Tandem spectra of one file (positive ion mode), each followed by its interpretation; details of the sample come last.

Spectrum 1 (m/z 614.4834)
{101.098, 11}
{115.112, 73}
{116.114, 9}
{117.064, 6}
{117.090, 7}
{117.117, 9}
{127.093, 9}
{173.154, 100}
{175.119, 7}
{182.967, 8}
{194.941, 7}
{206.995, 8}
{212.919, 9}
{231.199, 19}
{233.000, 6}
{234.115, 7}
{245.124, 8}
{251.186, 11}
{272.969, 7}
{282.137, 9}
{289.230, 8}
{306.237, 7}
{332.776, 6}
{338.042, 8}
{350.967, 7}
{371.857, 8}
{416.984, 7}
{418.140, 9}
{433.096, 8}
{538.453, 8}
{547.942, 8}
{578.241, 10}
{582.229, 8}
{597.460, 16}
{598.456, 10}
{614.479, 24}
Best ion formula, uncertain: C31H68NO10+. (p = 0.60). tR 324 s.
Peak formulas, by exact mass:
  115.112 C7H15O+
  117.090 C6H13O2+
  173.154 C10H21O2+
  251.186 C12H27O5+
  614.479 C31H68NO10+ precursor

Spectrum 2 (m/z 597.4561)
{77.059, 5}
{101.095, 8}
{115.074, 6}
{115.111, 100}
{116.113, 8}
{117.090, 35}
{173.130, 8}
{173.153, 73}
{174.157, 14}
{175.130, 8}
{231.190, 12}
Likely formula C31H64O10 ([M+H]+, ion C31H65O10+). Likely class: Organooxygen compounds. (p = 0.82). tR 323 s.
Possible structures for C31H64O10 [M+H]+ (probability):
  CCCCOC(C)COC(C)COC(C)COC(C)COC(C)COC(C)COC(C)COC(C)COC(C)CO: 0.16
  CCCCOCC(C)OCC(C)OCC(C)OCC(C)OCC(C)OCC(C)OCC(C)OCC(C)OCC(C)O: 0.15
  something else: 0.69
Peak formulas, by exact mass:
  77.059 C3H9O2+
  101.095 C6H13O+
  115.074 C6H11O2+
  115.111 C7H15O+
  117.090 C6H13O2+
  173.153 C10H21O2+

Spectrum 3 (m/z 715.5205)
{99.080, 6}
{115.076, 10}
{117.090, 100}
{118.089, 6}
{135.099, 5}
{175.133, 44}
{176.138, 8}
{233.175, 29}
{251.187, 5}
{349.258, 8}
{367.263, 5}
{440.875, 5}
[M+H]+ of C36H74O13, probably PPG (12), CC(O)COC(C)COC(C)COC(C)COC(C)COC(C)COC(C)COC(C)COC(C)COC(C)COC(C)COC(C)CO. Likely class: Organooxygen compounds. (p = 0.83). tR 261 s.
Possible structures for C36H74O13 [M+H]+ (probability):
  PPG (12), CC(O)COC(C)COC(C)COC(C)COC(C)COC(C)COC(C)COC(C)COC(C)COC(C)COC(C)COC(C)CO: 0.83
  something else: 0.17
Peak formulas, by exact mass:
  99.080 C6H11O+
  117.090 C6H13O2+
  175.133 C9H19O3+
  349.258 C18H37O6+
  367.263 C25H35O2+

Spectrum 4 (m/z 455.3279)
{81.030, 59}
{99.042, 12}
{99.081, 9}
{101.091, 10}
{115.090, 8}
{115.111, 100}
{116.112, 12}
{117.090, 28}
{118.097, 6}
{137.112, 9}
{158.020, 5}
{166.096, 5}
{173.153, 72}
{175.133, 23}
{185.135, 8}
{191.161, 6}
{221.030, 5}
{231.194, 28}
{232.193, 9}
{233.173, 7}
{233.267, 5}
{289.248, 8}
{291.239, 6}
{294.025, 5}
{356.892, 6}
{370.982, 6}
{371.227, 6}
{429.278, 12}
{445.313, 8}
Fragments with one fitting formula: 173.153 C10H21O2+, 118.097 C4H12N3O+, 99.081 C6H11O+. tR 406 s.

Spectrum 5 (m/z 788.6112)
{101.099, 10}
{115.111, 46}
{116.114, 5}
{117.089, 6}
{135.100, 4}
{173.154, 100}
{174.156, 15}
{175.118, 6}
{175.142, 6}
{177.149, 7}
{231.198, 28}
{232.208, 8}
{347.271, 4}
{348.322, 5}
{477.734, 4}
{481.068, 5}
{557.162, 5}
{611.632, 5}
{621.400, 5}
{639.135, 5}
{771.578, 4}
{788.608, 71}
Best ion formula, uncertain: C40H86NO13+. This ion alone may not settle the call. tR 377 s.

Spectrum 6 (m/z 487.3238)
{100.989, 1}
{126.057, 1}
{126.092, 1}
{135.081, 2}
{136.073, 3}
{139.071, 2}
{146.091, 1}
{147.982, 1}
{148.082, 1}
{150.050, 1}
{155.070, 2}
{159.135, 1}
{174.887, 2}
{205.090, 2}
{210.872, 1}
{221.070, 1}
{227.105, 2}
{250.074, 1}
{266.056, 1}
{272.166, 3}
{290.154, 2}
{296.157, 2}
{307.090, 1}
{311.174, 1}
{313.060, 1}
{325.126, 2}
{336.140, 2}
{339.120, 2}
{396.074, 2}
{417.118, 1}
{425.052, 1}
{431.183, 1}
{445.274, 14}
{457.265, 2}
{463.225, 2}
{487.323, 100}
Best ion formula, uncertain: C24H48NaO8+. tR 245 s.

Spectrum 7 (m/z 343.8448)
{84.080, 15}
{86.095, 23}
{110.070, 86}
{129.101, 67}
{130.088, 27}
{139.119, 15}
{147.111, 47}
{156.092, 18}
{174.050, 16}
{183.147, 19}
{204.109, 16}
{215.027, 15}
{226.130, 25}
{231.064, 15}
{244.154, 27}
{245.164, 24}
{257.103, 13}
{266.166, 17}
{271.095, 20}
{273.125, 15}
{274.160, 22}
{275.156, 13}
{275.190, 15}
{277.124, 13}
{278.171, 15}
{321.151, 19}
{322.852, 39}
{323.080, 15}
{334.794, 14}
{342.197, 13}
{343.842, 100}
Fragments with one fitting formula: 84.080 C5H10N+. tR 281 s.

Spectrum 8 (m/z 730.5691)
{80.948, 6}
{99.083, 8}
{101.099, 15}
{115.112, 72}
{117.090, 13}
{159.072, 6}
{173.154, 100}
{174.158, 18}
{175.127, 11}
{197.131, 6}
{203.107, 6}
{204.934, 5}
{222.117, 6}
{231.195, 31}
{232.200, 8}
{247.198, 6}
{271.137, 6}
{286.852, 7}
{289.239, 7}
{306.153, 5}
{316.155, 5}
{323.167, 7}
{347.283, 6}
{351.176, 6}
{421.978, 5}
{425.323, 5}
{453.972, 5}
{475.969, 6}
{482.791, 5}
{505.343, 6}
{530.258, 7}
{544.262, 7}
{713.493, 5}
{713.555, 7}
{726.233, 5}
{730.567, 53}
Best ion formula, uncertain: C37H80NO12+. Likely class: Organooxygen compounds. (p = 0.58). tR 359 s.
Peak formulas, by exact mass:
  115.112 C7H15O+
  117.090 C6H13O2+
  173.154 C10H21O2+
  197.131 C15H17+
  203.107 C13H15O2+
  231.195 C13H27O3+
  271.137 C10H23O8+
  306.153 C13H24NO7+
  323.167 C14H27O8+
  351.176 C19H27O6+
  730.567 C37H80NO12+ precursor

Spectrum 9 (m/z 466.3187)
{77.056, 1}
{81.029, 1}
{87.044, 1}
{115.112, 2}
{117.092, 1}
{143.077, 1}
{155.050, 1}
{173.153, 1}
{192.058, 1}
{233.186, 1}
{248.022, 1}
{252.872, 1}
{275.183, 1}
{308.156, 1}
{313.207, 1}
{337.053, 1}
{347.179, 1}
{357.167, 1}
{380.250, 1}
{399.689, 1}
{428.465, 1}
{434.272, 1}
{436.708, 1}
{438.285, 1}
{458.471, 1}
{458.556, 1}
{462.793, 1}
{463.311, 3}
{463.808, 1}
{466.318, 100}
Mass differences fit C2H4 to 438.285. Fragments with one fitting formula: 173.153 C10H21O2+, 115.112 C7H15O+, 87.044 C4H7O2+. tR 406 s.

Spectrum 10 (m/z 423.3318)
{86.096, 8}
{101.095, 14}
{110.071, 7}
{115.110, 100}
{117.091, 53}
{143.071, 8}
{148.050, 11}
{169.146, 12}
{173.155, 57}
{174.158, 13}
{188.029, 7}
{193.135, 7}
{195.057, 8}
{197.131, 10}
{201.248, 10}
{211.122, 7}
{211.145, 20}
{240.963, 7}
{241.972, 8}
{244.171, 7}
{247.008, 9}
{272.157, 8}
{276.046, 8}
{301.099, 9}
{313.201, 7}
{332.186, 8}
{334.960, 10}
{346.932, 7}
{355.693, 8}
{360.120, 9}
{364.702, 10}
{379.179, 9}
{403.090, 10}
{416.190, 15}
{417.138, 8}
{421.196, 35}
Best ion formula, uncertain: C22H47O7+. tR 262 s.

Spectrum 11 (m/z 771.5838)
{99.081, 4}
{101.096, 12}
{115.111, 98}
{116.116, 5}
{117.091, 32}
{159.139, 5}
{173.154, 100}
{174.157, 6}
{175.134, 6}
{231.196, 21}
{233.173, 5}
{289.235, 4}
The ion is C40H83O13+. Likely class: Organooxygen compounds. (p = 0.97). tR 376 s.
Peak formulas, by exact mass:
  99.081 C6H11O+
  101.096 C6H13O+
  115.111 C7H15O+
  117.091 C6H13O2+
  233.173 C12H25O4+
  289.235 C16H33O4+

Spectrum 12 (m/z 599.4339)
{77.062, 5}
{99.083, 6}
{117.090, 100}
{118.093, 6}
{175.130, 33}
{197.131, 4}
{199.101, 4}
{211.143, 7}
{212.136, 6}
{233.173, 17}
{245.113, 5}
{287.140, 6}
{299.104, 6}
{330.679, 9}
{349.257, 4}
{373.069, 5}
[M+H]+ of C30H62O11; best candidate, uncertain: PPG (10), CC(O)COC(C)COC(C)COC(C)COC(C)COC(C)COC(C)COC(C)COC(C)COC(C)CO. Likely class: Organooxygen compounds. (p = 0.60). tR 227 s.
Possible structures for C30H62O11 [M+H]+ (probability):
  PPG (10), CC(O)COC(C)COC(C)COC(C)COC(C)COC(C)COC(C)COC(C)COC(C)COC(C)CO: 0.60
  CC(O)COC(C)COC(C)COC(C)COC(C)COCC(C)OCC(C)OCC(C)OCC(C)OCC(C)O: 0.17
  something else: 0.23
Peak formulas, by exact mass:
  117.090 C6H13O2+
  197.131 C15H17+
  233.173 C12H25O4+
  349.257 C18H37O6+

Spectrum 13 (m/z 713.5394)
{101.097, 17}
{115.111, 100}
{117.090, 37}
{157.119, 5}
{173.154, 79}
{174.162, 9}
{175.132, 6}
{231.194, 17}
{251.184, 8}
Best ion formula, uncertain: C37H77O12+. This scan alone may not settle the call. (p = 0.78). tR 357 s.
Possible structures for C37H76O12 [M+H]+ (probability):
  CCCCOCC(C)OCC(C)OCC(C)OCC(C)OCC(C)OCC(C)OCC(C)OCC(C)OCC(C)OCC(C)OCC(C)O: 0.11
  CCCCOC(C)COC(C)COC(C)COC(C)COC(C)COC(C)COC(C)COC(C)COC(C)COC(C)COC(C)CO: 0.09
  CCCCOCCCOCCCOCCCOCCCOCCCOCCCOCCCOCCCOCCCOCCCOCCCO: 0.05
  something else: 0.75
Peak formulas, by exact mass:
  115.111 C7H15O+
  117.090 C6H13O2+
  173.154 C10H21O2+
  175.132 C9H19O3+
  231.194 C13H27O3+
  251.184 C12H27O5+

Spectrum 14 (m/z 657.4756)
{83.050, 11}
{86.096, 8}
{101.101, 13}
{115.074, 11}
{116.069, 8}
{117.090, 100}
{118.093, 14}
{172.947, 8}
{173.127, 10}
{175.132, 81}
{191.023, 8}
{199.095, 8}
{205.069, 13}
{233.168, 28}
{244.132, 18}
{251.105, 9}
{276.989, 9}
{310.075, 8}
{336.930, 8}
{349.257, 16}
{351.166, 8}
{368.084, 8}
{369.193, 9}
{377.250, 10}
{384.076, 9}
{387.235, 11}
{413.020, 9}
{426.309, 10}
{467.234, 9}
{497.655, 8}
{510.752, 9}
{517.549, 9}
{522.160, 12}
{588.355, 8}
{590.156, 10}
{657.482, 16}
[M+H]+ of C33H68O12, probably PPG (11), CC(O)COC(C)COC(C)COC(C)COC(C)COC(C)COC(C)COC(C)COC(C)COC(C)COC(C)CO. Likely class: Organooxygen compounds. (p = 0.83). tR 245 s.
Possible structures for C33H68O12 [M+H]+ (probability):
  PPG (11), CC(O)COC(C)COC(C)COC(C)COC(C)COC(C)COC(C)COC(C)COC(C)COC(C)COC(C)CO: 0.83
  something else: 0.17
Peak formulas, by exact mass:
  115.074 C6H11O2+
  117.090 C6H13O2+
  175.132 C9H19O3+
  199.095 C10H15O4+
  205.069 C8H13O6+
  251.105 C17H15O2+
  349.257 C18H37O6+
  657.482 C33H69O12+ precursor

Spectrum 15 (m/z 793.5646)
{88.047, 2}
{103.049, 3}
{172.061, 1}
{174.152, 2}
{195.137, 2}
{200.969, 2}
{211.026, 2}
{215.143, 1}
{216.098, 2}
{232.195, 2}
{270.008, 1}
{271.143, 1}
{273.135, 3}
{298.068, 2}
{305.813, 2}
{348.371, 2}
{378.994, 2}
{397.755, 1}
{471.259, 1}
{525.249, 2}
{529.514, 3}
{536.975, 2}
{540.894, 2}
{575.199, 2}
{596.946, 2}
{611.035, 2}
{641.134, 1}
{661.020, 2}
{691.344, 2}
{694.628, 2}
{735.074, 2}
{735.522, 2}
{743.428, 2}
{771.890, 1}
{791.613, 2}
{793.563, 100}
Best ion formula, uncertain: C40H82NaO13+. This ion alone may not settle the call. tR 379 s.

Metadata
Organism or sample type: Escherichia coli
MS platform: maXis 4G
Extract: solid-phase extraction, methanol eluate
Medium: tryptic soy broth
Material: culture supernatant
Data set: AMG Bloom Attack
Keywords: bacteria, cultures, bloom
MassIVE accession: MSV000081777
